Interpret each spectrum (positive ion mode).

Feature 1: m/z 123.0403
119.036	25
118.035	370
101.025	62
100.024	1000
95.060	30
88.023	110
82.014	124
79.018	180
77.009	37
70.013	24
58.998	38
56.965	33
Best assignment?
Likely magnesium adduct ion: MgC4H7N2O+. Estimated probability 0.89. RT 13 s.

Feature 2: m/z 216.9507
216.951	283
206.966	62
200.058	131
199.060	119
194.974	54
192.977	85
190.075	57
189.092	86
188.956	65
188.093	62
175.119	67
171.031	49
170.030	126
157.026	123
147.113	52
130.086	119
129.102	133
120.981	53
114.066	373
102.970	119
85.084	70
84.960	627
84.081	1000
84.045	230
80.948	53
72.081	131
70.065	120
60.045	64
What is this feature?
No annotation. RT 13 s.

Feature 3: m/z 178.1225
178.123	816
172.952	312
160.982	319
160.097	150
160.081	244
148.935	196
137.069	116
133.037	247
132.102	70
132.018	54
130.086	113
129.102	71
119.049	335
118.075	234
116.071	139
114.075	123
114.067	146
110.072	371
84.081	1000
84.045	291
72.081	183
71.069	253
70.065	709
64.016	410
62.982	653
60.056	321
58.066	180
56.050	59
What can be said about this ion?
The ion is C11H16NO+. RT 13 s.

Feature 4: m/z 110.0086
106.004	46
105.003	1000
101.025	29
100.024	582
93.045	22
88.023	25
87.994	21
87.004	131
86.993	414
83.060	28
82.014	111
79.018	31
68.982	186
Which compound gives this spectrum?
Likely magnesium adduct ion: MgC3H4NO2+. Estimated probability 0.96. RT 14 s.

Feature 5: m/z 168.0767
168.077	655 (precursor)
152.071	87
146.030	52
128.019	171
124.087	119 (C6H10N3+ (CO2 lost))
107.060	22
100.024	28
96.064	32
95.060	1000 (C5H7N2+ (C2H3NO2 lost))
84.960	61
84.081	22
Which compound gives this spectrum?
Likely Spinacine, O=C(O)C1Cc2[nH]cnc2CN1 (C7H9N3O2, [M+H]+). Class: Carboxylic acids and derivatives. Estimated probability 0.86. RT 14 s.
Ranked candidates for C7H9N3O2 [M+H]+: Spinacine, O=C(O)C1Cc2[nH]cnc2CN1 0.86; other 0.14

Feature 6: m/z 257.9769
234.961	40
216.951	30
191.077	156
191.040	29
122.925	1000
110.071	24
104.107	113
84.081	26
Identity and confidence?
Reads as inorganic or metal-containing ion. Estimated probability 0.80. RT 14 s.

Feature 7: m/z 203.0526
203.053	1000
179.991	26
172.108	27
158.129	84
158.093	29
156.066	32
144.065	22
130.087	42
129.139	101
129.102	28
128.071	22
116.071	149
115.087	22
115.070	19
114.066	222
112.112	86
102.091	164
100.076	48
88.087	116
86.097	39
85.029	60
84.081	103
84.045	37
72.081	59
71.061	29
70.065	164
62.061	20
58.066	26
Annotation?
Small ions: 84.045 C4H6NO+, 71.061 C3H7N2+. RT 15 s.

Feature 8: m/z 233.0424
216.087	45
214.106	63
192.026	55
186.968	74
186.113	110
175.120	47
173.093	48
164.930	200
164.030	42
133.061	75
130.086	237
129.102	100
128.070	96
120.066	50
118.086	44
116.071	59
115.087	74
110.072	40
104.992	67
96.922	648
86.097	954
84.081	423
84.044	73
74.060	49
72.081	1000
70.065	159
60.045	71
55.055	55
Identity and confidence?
Small ions: 116.071 C5H10NO2+, 84.081 C5H10N+, 84.044 C4H6NO+, 72.081 C4H10N+, 70.065 C4H8N+, 60.045 C2H6NO+, 55.055 C4H7+. RT 16 s.

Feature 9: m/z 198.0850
198.086	1000 (precursor)
181.059	375 (C6H10N2NaO3+ (NH3 lost))
180.094	29
180.076	150
179.991	22
179.091	298
162.064	43
156.077	53 (C6H10N3O2+ (H3NaO lost))
155.079	219 (C5H12N2NaO2+ (HNCO lost))
153.064	714 (C5H10N2NaO2+ (CH3NO lost))
152.082	476
139.057	19
139.038	21
138.053	733 (C5H9NNaO2+ (CH4N2O lost))
137.069	212 (C5H10N2NaO+ (CH3NO2 lost))
135.056	25
134.072	26
114.066	38 (C4H8N3O+ (C2H5NaO2 lost))
110.071	122 (C5H8N3+ (CH5NaO3 lost))
109.076	69 (C6H9N2+ (H4NNaO3 lost))
107.061	51 (C6H7N2+ (H6NNaO3 lost))
95.061	36 (C5H7N2+)
86.097	37 (C5H12N+)
85.029	24
84.081	91 (C5H10N+)
72.081	33 (C4H10N+)
70.065	40 (C4H8N+)
60.081	21
Which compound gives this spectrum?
Likely Citrulline, NC(=O)NCCCC(N)C(=O)O (C6H13N3O3, [M+Na]+). Estimated probability 0.79. RT 17 s.
Ranked candidates for C6H13N3O3 [M+Na]+: Citrulline, NC(=O)NCCCC(N)C(=O)O 0.79; other 0.21

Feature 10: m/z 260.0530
260.051	187 (precursor)
242.187	43
214.127	55
213.123	228
198.974	42
195.113	48
189.087	119
147.113	515
147.077	117
144.102	69
143.118	42
134.045	44 (C4H8NO4+)
130.086	472 (C6H12NO2+)
130.050	89 (C5H8NO3+)
129.102	430
116.071	31
114.066	311
114.055	46 (C5H8NO2+)
100.076	57 (C5H10NO+)
88.039	48 (C3H6NO2+)
86.097	484 (C5H12N+)
86.060	115 (C4H8NO+)
85.084	53
84.081	1000 (C5H10N+)
84.045	89 (C4H6NO+)
80.948	57
72.081	116 (C4H10N+)
70.065	123 (C4H8N+)
Identity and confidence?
Tentative composition C8H15KNO6+. Another ion of the same compound would help confirm this. Estimated probability 0.64. RT 17 s.

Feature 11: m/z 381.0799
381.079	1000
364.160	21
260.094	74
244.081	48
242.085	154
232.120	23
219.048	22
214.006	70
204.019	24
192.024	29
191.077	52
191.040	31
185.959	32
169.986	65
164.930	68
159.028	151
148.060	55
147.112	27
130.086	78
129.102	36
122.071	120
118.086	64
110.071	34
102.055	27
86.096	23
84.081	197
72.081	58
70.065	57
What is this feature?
Small ions: 147.112 C6H15N2O2+, 118.086 C5H12NO2+, 110.071 C5H8N3+, 102.055 C4H8NO2+, 86.096 C5H12N+, 84.081 C5H10N+, 72.081 C4H10N+, 70.065 C4H8N+. RT 17 s.

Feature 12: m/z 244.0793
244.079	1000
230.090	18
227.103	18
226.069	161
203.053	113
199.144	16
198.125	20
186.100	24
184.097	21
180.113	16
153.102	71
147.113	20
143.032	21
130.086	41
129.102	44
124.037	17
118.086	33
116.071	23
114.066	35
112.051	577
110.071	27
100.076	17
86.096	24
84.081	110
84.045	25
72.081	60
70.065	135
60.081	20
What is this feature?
C8H15NNaO6+; most likely C8H15NO6 as [M+Na]+. No structure assigned. RT 17 s.

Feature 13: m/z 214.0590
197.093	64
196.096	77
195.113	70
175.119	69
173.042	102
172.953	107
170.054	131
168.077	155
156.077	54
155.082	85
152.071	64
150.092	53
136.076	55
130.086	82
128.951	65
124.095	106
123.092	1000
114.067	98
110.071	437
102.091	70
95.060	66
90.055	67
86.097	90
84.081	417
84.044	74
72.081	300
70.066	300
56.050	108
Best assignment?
C6H13KN3O3+; most likely C6H13N3O3 as [M+K]+. No structure assigned. RT 17 s.

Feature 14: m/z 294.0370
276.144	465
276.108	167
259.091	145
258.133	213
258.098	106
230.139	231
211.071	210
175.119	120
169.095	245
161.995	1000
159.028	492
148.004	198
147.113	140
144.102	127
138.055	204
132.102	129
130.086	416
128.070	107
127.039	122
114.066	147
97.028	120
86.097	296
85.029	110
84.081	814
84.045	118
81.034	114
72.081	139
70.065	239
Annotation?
Precursor loses C5H8O4 to 161.995. Small ions: 138.055 C7H8NO2+, 130.086 C6H12NO2+, 127.039 C6H7O3+, 86.097 C5H12N+, 85.029 C4H5O2+, 84.081 C5H10N+, 84.045 C4H6NO+, 81.034 C5H5O+, 72.081 C4H10N+, 70.065 C4H8N+. RT 18 s.

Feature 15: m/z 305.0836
305.084	1000 (precursor)
287.121	58
286.139	69
269.114	31
245.176	52
230.139	98
186.095	32
185.092	189 (C8H13N2O3+)
159.076	53 (C6H11N2O3+)
147.113	104
130.123	199
130.086	129 (C6H12NO2+)
130.050	52 (C5H8NO3+)
129.102	61
128.070	50 (C6H10NO2+)
118.086	37 (C5H12NO2+)
116.071	51 (C5H10NO2+)
114.055	79 (C5H8NO2+)
112.112	39
112.087	33 (C5H10N3+)
110.071	39 (C5H8N3+)
102.055	46 (C4H8NO2+)
97.028	34 (C5H5O2+)
84.081	318 (C5H10N+)
84.045	39 (C4H6NO+)
74.060	50 (C3H8NO+)
72.081	104 (C4H10N+)
70.065	81 (C4H8N+)
Best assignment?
Tentative composition C11H14N4NaO5+. This scan alone may not settle the call. Estimated probability 0.72. RT 19 s.

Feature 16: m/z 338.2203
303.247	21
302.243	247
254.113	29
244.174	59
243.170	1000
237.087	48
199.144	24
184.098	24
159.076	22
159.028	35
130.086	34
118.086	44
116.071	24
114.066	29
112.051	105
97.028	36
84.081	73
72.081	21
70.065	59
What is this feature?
Precursor loses HCl to 302.243. Small ions: 112.051 C4H6N3O+, 84.081 C5H10N+, 70.065 C4H8N+. RT 19 s.

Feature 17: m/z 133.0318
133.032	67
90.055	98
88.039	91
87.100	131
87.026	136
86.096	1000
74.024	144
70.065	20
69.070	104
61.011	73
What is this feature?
Precursor loses CH2O2 to 87.026. Small ions: 69.070 C5H9+. RT 19 s.

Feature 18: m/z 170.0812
170.081	817 (precursor)
156.077	25
153.076	34
152.071	1000 (C8H10NO2+ (H2O lost))
151.059	25
146.994	31
134.060	247 (C8H8NO+ (2 H2O lost))
130.086	27
128.024	21
126.055	122 (C6H8NO2+ (C2H4O lost))
125.071	62
124.087	43
124.077	36
124.006	20
114.055	27
110.071	102
110.060	41 (C6H8NO+ (C2H4O2 lost))
110.024	28
100.076	39
96.063	32
95.061	39
90.091	252
86.097	35
84.081	101 (C5H10N+ (C3H2O3 lost))
84.045	20
72.081	90 (C4H10N+ (C4H2O3 lost))
70.065	38
69.070	36
Best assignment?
Tentatively pyridoxine, Cc1ncc(CO)c(CO)c1O (C8H11NO3, [M+H]+). Estimated probability 0.67. RT 20 s.
Ranked candidates for C8H11NO3 [M+H]+: pyridoxine, Cc1ncc(CO)c(CO)c1O 0.67; other 0.33

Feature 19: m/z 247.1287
247.128	51 (precursor)
229.118	86 (C10H17N2O4+ (H2O lost))
228.137	77
201.122	38
200.128	90
183.113	172 (C9H15N2O2+ (CH2O2 + H2O lost))
148.060	73 (C5H10NO4+ (C5H9NO lost))
147.113	26
147.076	23
143.118	30
133.061	50 (C4H9N2O3+)
130.086	47 (C6H12NO2+)
130.050	35
129.102	91 (C6H13N2O+)
118.086	97 (C5H12NO2+)
102.055	34
98.984	25
98.060	24
87.100	32
86.097	1000 (C5H12N+)
86.060	21
85.028	21
84.081	99 (C5H10N+)
84.045	103 (C4H6NO+)
83.060	42 (C4H7N2+)
72.081	381 (C4H10N+)
70.065	26
69.070	29
Annotation?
C10H19N2O5+; most likely C10H18N2O5 as [M+H]+. No structure assigned. Class: Carboxylic acids and derivatives. Estimated probability 0.99. RT 21 s.
Ranked candidates for C10H18N2O5 [M+H]+: Ile-Asp, CCC(C)C(N)C(=O)NC(CC(=O)O)C(=O)O 0.13; Leu-Asp, CC(C)CC(N)C(=O)NC(CC(=O)O)C(=O)O 0.11; Asp-Ile, CCC(C)C(NC(=O)C(N)CC(=O)O)C(=O)O 0.07; other 0.69
